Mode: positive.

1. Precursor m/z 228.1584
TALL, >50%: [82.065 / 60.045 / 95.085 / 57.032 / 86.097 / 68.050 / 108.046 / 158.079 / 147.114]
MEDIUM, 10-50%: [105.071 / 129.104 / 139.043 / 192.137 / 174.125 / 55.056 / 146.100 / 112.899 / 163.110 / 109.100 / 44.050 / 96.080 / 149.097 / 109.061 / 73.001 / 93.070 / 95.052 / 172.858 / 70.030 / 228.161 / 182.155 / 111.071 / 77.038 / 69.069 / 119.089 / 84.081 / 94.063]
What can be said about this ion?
Ion C12H22NO3+, likely [M+H]+ of C12H21NO3; structure open.
Peak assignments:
228.161 precursor
192.137 C12H18NO+ (loss of 2 H2O)
182.155 C11H20NO+ (loss of CH2O2)
163.110 C11H15O+ (loss of CH7NO2)
105.071 C8H9+ (loss of C4H13NO3)
96.080 C6H10N+ (loss of C6H12O3)
95.085 C7H11+ (loss of C5H11NO3)
93.070 C7H9+ (loss of C5H13NO3)
86.097 C5H12N+ (loss of C7H10O3)
84.081 C5H10N+ (loss of C7H12O3)
82.065 C5H8N+ (loss of C7H14O3)
77.038 C6H5+ (loss of C6H17NO3)
70.030 C3H4NO+ (loss of C9H18O2)
69.069 C5H9+ (loss of C7H13NO3)
68.050 C4H6N+ (loss of C8H16O3)
60.045 C2H6NO+ (loss of C10H16O2)
57.032 C3H5O+ (loss of C9H17NO2)
44.050 C2H6N+ (loss of C10H16O3)

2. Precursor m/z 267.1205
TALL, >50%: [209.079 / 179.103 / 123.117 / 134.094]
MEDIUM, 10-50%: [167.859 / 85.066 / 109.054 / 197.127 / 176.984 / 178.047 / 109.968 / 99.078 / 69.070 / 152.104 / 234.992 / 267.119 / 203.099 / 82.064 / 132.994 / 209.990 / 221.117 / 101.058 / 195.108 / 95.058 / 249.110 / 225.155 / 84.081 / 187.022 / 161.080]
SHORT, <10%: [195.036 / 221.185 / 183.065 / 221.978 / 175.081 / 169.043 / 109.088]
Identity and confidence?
Neutral losses: H2O to 249.110. Small ions: 123.117 C9H15+, 85.066 C5H9O+, 84.081 C5H10N+, 69.070 C5H9+. No formula scored well. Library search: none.

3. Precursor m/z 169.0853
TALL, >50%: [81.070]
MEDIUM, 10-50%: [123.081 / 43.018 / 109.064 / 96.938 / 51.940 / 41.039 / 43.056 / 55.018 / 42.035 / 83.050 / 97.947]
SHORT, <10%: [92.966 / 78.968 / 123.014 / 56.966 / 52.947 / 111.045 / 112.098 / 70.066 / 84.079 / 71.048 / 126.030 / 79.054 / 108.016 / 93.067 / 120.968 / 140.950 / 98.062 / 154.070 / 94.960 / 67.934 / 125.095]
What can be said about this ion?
Ion C9H13O3+, likely [M+H]+ of C9H12O3; structure open.
Peak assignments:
123.081 C8H11O+ (loss of CH2O2)
109.064 C7H9O+ (loss of C2H4O2)
83.050 C5H7O+ (loss of C4H6O2)
81.070 C6H9+ (loss of C3H4O3)
79.054 C6H7+ (loss of C3H6O3)
71.048 C4H7O+ (loss of C5H6O2)
55.018 C3H3O+ (loss of C6H10O2)
43.018 C2H3O+ (loss of C7H10O2)
41.039 C3H5+ (loss of C6H8O3)

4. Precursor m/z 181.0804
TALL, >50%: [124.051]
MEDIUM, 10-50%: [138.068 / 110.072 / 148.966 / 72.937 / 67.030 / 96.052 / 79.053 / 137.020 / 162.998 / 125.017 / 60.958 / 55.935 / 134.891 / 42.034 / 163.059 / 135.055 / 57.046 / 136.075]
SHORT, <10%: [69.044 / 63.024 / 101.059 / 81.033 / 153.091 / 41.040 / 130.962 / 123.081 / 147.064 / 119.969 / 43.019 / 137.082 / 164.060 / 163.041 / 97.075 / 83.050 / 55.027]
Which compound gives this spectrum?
Neutral losses: C4H8 to 125.017. Small ions: 69.044 C3H5N2+, 67.030 C3H3N2+, 63.024 C5H3+, 42.034 C2H4N+. No formula scored well. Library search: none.

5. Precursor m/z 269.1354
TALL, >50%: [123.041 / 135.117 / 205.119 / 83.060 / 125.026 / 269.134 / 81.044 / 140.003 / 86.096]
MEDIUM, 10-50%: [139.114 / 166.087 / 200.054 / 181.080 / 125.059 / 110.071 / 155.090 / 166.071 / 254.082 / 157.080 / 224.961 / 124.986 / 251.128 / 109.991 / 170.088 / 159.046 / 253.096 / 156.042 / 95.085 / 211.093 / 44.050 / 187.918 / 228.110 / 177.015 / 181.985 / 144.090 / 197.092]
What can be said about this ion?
Neutral losses: CH2O2 + H2O to 205.119. Small ions: 86.096 C5H12N+, 83.060 C4H7N2+, 81.044 C4H5N2+, 44.050 C2H6N+. Possible markers: 86.096 (leucine or isoleucine immonium). No formula scored well. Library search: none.

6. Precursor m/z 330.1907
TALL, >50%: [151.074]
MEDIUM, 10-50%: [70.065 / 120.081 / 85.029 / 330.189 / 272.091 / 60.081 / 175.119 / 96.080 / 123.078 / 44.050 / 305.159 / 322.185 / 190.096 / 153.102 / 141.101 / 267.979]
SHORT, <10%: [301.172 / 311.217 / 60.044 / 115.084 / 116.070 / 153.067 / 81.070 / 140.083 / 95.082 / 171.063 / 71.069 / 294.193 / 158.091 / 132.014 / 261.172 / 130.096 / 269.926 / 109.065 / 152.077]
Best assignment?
Small ions: 130.096 C5H12N3O+, 120.081 C8H10N+, 116.070 C5H10NO2+, 85.029 C4H5O2+, 81.070 C6H9+, 70.065 C4H8N+, 60.081 C3H10N+, 60.044 C2H6NO+, 44.050 C2H6N+. Possible markers: 120.081 (phenylalanine immonium), 85.029 (the acylcarnitine marker), 70.065 (proline immonium). Candidate ion formulas, none certain: C17H24N5O2+ 0.09. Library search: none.

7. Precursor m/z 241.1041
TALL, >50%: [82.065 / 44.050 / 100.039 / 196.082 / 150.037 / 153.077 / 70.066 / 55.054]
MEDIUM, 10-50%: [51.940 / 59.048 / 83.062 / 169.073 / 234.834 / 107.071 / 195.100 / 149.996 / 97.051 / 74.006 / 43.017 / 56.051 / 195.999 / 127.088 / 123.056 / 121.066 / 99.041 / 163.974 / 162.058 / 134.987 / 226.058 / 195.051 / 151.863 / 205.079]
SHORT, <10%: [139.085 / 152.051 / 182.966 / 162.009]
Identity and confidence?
Neutral losses: CH3NO to 196.082, CH2O2 to 195.100. Small ions: 82.065 C5H8N+, 59.048 C3H7O+, 55.054 C4H7+, 44.050 C2H6N+, 43.017 C2H3O+. No formula scored well. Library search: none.

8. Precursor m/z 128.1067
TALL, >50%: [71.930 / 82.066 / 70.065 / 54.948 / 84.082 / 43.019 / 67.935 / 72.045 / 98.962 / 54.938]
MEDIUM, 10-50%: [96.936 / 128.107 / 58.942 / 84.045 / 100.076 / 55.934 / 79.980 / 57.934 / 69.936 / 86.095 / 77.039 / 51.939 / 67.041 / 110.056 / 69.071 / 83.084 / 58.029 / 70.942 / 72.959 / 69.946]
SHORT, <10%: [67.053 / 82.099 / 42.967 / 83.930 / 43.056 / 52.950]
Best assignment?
Ion C7H14NO+, likely [M+H]+ of C7H13NO; structure open. Much of the strong signal is not assigned to this ion.

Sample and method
Organism or sample type: Homo sapiens
Instrument: 6545 Q-TOF LC/MS
Data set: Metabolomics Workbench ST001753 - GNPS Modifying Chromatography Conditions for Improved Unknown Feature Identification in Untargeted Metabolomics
Tags: GNPS
